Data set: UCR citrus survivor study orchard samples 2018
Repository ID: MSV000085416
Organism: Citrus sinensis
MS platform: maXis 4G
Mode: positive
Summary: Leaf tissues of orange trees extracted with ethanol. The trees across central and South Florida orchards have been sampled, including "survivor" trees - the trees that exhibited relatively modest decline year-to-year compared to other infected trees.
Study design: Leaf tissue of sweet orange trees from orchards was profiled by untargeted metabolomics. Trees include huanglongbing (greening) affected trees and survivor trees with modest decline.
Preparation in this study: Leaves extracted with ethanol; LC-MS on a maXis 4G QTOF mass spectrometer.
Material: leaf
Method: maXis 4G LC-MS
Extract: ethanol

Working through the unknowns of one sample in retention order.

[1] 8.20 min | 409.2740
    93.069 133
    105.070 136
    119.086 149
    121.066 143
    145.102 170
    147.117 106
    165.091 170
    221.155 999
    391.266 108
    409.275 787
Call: The ion is C27H37O3+.

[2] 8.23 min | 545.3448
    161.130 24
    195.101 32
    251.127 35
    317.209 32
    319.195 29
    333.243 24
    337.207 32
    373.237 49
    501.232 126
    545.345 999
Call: Ion formula probably C30H50NaO7+.

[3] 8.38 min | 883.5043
    171.118 123 "C13H15+"
    189.126 93
    207.141 113
    261.221 93 "C18H29O+"
    281.175 533 "C16H25O4+"
    335.258 592 "C21H35O3+"
    541.389 999 "C34H53O5+"
    542.395 437
    543.390 92 "C30H55O8+"
    559.396 240
Call: C46H75O16+; most likely C46H74O16 as [M+H]+. No structure assigned.
